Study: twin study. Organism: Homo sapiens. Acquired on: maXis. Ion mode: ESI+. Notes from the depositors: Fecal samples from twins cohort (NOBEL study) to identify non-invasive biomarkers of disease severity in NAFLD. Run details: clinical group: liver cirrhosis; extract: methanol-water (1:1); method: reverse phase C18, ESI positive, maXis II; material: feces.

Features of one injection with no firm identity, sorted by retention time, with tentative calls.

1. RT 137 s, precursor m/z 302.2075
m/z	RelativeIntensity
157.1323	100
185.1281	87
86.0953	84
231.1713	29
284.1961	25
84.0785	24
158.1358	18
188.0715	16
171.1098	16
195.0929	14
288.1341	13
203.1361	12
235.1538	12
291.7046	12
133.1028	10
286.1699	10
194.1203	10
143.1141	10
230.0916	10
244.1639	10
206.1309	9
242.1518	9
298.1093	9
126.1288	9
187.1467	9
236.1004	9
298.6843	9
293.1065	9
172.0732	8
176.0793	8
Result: Ion C14H28N3O4+, likely [M+H]+ of C14H27N3O4; structure open.
Peaks: m/z 284.1961 C14H26N3O3+; m/z 244.1639 C11H22N3O3+; m/z 231.1713 C11H23N2O3+; m/z 185.1281 C9H17N2O2+; m/z 157.1323 C8H17N2O+; m/z 86.0953 C5H12N+
Ranked candidates for C14H27N3O4 [M+H]+: Ala-Ile-Val, CCC(C)C(NC(=O)C(C)N)C(=O)NC(C(=O)O)C(C)C (0.26); Ile-Ala-Val, CCC(C)C(N)C(=O)NC(C)C(=O)NC(C(=O)O)C(C)C (0.09); Leu-Ala-Val, CC(C)CC(N)C(=O)NC(C)C(=O)NC(C(=O)O)C(C)C (0.09); Ala-Leu-Val, CC(C)CC(NC(=O)C(C)N)C(=O)NC(C(=O)O)C(C)C (0.07); not listed (0.49)

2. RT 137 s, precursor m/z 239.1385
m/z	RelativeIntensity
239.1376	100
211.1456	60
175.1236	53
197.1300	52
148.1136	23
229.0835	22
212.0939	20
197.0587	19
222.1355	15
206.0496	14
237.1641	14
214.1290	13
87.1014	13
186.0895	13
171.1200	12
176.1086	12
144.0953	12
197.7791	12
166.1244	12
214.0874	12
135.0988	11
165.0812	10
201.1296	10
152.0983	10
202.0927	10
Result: Best ion formula, uncertain: C12H19N2O3+. A better scan would help confirm this.

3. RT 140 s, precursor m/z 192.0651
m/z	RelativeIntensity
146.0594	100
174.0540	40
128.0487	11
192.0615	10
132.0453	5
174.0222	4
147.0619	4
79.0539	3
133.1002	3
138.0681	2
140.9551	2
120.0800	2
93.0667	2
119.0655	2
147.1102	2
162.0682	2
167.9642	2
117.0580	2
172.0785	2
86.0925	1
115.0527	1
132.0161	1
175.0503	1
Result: Likely (2-oxo-2,3-dihydro-1H-indol-3-yl)acetic acid, O=C(O)CC1C(O)=Nc2ccccc21 (C10H9NO3, [M+H]+). Class: Indoles and derivatives.
Peaks: m/z 174.0540 C10H8NO2+; m/z 146.0594 C9H8NO+; m/z 128.0487 C9H6N+
Ranked candidates for C10H9NO3 [M+H]+: (2-oxo-2,3-dihydro-1H-indol-3-yl)acetic acid, O=C(O)CC1C(O)=Nc2ccccc21 (0.77); 4-hydroxy-1,2-dihydroquinoline-2-carboxylic acid, O=C(O)C1C=C(O)c2ccccc2N1 (0.03); not listed (0.20)

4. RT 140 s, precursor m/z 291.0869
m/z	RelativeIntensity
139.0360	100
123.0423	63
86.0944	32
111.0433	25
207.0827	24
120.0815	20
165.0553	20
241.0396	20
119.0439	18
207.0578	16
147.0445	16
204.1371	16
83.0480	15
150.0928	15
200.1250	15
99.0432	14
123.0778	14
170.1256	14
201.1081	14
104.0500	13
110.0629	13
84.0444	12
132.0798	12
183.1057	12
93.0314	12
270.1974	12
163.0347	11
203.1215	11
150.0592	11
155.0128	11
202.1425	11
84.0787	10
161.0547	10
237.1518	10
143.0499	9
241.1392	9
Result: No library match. No confident formula. By mass alone: 132.0798 C9H10N+, 120.0815 C8H10N+, 104.0500 C7H6N+, 84.0444 C4H6NO+.

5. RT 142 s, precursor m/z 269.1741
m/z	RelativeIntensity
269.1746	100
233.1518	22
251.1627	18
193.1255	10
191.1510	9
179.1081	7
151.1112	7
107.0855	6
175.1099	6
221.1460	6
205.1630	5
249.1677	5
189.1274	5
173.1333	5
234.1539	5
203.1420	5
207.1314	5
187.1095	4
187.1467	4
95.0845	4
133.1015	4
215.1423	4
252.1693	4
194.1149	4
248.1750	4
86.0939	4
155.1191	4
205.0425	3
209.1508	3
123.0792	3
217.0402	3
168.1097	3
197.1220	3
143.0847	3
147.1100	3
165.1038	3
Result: Ion formula C15H25O4+; adduct and structure open.

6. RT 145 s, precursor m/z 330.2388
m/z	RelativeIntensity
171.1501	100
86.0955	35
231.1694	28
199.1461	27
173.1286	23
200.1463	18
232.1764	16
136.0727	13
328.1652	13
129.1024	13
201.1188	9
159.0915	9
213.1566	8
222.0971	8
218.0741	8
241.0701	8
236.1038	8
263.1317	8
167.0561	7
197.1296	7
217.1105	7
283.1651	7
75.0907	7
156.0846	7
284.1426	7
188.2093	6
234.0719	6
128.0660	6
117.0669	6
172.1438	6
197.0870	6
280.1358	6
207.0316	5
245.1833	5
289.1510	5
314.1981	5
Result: Ion C16H32N3O4+, likely [M+H]+ of C16H31N3O4; structure open.

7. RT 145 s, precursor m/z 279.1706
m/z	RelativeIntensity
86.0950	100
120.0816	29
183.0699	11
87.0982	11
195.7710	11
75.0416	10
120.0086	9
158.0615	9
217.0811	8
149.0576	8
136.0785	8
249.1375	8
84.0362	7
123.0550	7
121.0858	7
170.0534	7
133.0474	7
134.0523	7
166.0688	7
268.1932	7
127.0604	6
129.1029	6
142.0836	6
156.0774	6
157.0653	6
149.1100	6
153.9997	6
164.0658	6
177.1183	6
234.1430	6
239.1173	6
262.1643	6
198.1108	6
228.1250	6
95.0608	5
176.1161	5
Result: Ion C15H23N2O3+, likely [M+H]+ of C15H22N2O3; structure open.

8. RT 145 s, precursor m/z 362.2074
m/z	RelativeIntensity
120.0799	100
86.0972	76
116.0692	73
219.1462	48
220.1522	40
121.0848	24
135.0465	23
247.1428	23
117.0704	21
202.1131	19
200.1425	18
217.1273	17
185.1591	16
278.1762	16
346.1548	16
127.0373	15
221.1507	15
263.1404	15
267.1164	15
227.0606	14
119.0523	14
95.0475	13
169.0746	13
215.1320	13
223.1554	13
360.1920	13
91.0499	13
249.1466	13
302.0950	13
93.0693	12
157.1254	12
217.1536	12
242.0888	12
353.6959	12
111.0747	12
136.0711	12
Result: Best ion formula, uncertain: C19H28N3O4+.

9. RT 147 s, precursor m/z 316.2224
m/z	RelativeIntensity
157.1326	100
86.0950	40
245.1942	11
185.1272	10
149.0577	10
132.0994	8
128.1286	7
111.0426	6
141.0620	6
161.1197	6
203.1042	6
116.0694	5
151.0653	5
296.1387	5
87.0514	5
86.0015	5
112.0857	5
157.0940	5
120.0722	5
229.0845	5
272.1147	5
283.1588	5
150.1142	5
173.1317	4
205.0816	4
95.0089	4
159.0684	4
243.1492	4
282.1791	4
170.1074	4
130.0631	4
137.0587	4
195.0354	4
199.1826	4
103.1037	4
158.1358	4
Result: Ion C15H30N3O4+, likely [M+H]+ of C15H29N3O4; structure open. A better scan would help confirm this.
Peaks: m/z 282.1791 C14H24N3O3+; m/z 185.1272 C9H17N2O2+; m/z 173.1317 C13H17+; m/z 157.1326 C8H17N2O+; m/z 116.0694 C5H10NO2+; m/z 112.0857 C5H10N3+
Ranked candidates for C15H29N3O4 [M+H]+: Ile-Ala-Ile, CCC(C)C(N)C(=O)NC(C)C(=O)NC(C(=O)O)C(C)CC (0.08); Ala-Ile-Ile, CCC(C)C(NC(=O)C(NC(=O)C(C)N)C(C)CC)C(=O)O (0.05); Ala-Leu-Leu, CC(C)CC(NC(=O)C(CC(C)C)NC(=O)C(C)N)C(=O)O (0.05); Ala-Leu-Ile, CCC(C)C(NC(=O)C(CC(C)C)NC(=O)C(C)N)C(=O)O (0.04); Leu-Ala-Leu, CC(C)CC(N)C(=O)NC(C)C(=O)NC(CC(C)C)C(=O)O (0.04); not listed (0.74)

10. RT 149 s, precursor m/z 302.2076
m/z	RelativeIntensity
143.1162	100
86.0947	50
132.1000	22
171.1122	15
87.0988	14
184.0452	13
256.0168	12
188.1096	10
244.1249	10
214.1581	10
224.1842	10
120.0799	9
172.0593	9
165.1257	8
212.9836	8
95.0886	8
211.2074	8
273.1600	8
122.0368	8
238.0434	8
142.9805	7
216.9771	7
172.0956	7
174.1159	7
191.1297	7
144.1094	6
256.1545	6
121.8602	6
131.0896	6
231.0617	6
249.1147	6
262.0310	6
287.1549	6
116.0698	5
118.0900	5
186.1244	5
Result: Best ion formula, uncertain: C14H28N3O4+. Much of the strong signal is not assigned to this ion.

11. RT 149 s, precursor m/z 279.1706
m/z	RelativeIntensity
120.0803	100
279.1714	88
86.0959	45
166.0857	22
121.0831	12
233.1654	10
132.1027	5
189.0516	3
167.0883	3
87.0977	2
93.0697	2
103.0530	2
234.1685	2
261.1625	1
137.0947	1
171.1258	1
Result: Tentatively H-Phe-Leu-OH, CC(C)CC(NC(=O)C(N)Cc1ccccc1)C(=O)O or a related isomer (C15H22N2O3, [M+H]+). Class: Carboxylic acids and derivatives.
Peaks: m/z 279.1714 C15H23N2O3+ (precursor); m/z 233.1654 C14H21N2O+; m/z 166.0857 C9H12NO2+; m/z 120.0803 C8H10N+; m/z 86.0959 C5H12N+

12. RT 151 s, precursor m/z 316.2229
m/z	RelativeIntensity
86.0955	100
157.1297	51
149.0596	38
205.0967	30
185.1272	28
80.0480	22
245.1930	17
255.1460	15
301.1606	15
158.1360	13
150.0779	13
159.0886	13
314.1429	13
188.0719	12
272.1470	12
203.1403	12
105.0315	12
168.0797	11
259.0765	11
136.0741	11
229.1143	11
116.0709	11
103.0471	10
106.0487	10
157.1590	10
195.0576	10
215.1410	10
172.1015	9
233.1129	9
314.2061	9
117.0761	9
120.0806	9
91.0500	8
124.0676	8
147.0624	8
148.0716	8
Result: Ion C15H30N3O4+, likely [M+H]+ of C15H29N3O4; structure open. A better scan would help confirm this.
Peaks: m/z 255.1460 C13H21NO4+•; m/z 215.1410 C13H17N3+•; m/z 203.1403 C12H17N3+•; m/z 185.1272 C9H17N2O2+; m/z 168.0797 C12H10N+; m/z 157.1590 C10H21O+; m/z 150.0779 C8H10N2O+•; m/z 149.0596 C9H9O2+; m/z 148.0716 C4H10N3O3+; m/z 120.0806 C8H10N+; m/z 116.0709 C5H10NO2+; m/z 106.0487 C3H8NO3+; m/z 105.0315 C5H3N3+•; m/z 91.0500 C2H7N2O2+; m/z 86.0955 C5H12N+
Ranked candidates for C15H29N3O4 [M+H]+: Ile-Ala-Ile, CCC(C)C(N)C(=O)NC(C)C(=O)NC(C(=O)O)C(C)CC (0.08); Ala-Ile-Ile, CCC(C)C(NC(=O)C(NC(=O)C(C)N)C(C)CC)C(=O)O (0.05); Ala-Leu-Leu, CC(C)CC(NC(=O)C(CC(C)C)NC(=O)C(C)N)C(=O)O (0.05); Ala-Leu-Ile, CCC(C)C(NC(=O)C(CC(C)C)NC(=O)C(C)N)C(=O)O (0.04); Leu-Ala-Leu, CC(C)CC(N)C(=O)NC(C)C(=O)NC(CC(C)C)C(=O)O (0.04); not listed (0.74)

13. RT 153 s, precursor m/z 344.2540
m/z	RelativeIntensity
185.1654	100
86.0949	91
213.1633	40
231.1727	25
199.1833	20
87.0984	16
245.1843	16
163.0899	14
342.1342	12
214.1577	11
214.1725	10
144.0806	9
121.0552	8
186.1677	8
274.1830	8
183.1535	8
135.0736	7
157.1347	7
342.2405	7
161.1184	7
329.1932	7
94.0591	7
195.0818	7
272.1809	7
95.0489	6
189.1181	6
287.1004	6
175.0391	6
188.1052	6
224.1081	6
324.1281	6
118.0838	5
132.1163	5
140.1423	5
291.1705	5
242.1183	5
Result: Ion C17H34N3O4+, likely [M+H]+ of C17H33N3O4; structure open.
Peaks: m/z 245.1843 C12H25N2O3+; m/z 214.1577 C15H20N+; m/z 213.1633 C16H21+; m/z 185.1654 C10H21N2O+; m/z 175.0391 C10H7O3+; m/z 144.0806 C10H10N+; m/z 140.1423 C9H18N+; m/z 95.0489 C6H7O+
Ranked candidates for C17H33N3O4 [M+H]+: Val-Ile-Ile, CCC(C)C(NC(=O)C(NC(=O)C(N)C(C)C)C(C)CC)C(=O)O (0.20); Val-Ile-Leu, CCC(C)C(NC(=O)C(N)C(C)C)C(=O)NC(CC(C)C)C(=O)O (0.07); Leu-Val-Ile, CCC(C)C(NC(=O)C(NC(=O)C(N)CC(C)C)C(C)C)C(=O)O (0.07); Ile-Val-Ile, CCC(C)C(N)C(=O)NC(C(=O)NC(C(=O)O)C(C)CC)C(C)C (0.06); Ile-Val-Leu, CCC(C)C(N)C(=O)NC(C(=O)NC(CC(C)C)C(=O)O)C(C)C (0.05); not listed (0.55)

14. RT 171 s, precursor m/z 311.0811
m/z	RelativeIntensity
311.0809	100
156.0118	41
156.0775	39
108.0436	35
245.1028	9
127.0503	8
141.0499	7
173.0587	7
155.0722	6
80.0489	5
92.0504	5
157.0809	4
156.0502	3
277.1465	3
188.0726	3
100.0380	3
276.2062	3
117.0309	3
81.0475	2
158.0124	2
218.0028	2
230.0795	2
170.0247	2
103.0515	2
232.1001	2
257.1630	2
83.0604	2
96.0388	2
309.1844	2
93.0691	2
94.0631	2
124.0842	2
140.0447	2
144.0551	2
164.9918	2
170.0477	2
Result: Likely Sulfadimethoxine, COc1cc(NS(=O)(=O)c2ccc(N)cc2)nc(OC)n1 (C12H14N4O4S, [M+H]+). Class: Benzene and substituted derivatives.
Peaks: m/z 311.0809 C12H15N4O4S+ (precursor); m/z 245.1028 C12H13N4O2+; m/z 156.0118 C6H6NO2S+ (*S(=O)(=O)c1ccc(N)cc1); m/z 155.0722 C11H9N+•; m/z 144.0551 C8H6N3+; m/z 140.0447 C5H6N3O2+; m/z 127.0503 C5H7N2O2+; m/z 108.0436 C6H6NO+; m/z 93.0691 C7H9+; m/z 83.0604 C4H7N2+; m/z 80.0489 C5H6N+
Ranked candidates for C12H14N4O4S [M+H]+: Sulfadimethoxine, COc1cc(NS(=O)(=O)c2ccc(N)cc2)nc(OC)n1 (0.73); sulphamoprine, COc1cc(OC)nc(NS(=O)(=O)c2ccc(N)cc2)n1 (0.09); Sulfadoxine, COc1ncnc(NS(=O)(=O)c2ccc(N)cc2)c1OC (0.05); not listed (0.13)

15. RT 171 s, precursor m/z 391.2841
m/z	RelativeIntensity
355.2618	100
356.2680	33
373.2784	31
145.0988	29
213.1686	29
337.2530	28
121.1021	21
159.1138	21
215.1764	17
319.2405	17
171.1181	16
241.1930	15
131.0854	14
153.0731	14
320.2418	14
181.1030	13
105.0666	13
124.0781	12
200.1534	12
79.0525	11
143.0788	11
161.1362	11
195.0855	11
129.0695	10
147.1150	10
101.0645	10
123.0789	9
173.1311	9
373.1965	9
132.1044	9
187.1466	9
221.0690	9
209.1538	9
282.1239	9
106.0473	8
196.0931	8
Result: Ion formula C24H39O4+; adduct and structure open.

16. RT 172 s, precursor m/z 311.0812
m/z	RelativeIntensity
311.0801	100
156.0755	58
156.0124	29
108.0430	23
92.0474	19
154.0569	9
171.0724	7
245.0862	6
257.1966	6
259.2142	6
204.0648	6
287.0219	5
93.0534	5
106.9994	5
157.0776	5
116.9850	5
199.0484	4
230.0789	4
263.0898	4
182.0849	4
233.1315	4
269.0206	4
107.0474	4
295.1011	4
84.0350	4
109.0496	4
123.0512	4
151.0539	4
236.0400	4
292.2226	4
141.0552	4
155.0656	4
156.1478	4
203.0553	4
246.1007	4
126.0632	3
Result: Tentatively Sulfadimethoxine, COc1cc(NS(=O)(=O)c2ccc(N)cc2)nc(OC)n1 (C12H14N4O4S, [M+H]+). Class: Benzene and substituted derivatives.
Peaks: m/z 311.0801 C12H15N4O4S+ (precursor); m/z 204.0648 C11H10NO3+; m/z 203.0553 C9H7N4O2+; m/z 156.0755 C6H10N3O2+; m/z 141.0552 C7H9O3+; m/z 109.0496 C3H9O4+; m/z 108.0430 C4H4N4+•
Ranked candidates for C12H14N4O4S [M+H]+: Sulfadimethoxine, COc1cc(NS(=O)(=O)c2ccc(N)cc2)nc(OC)n1 (0.58); Sulfadoxine, COc1ncnc(NS(=O)(=O)c2ccc(N)cc2)c1OC (0.19); sulphamoprine, COc1cc(OC)nc(NS(=O)(=O)c2ccc(N)cc2)n1 (0.06); not listed (0.17)
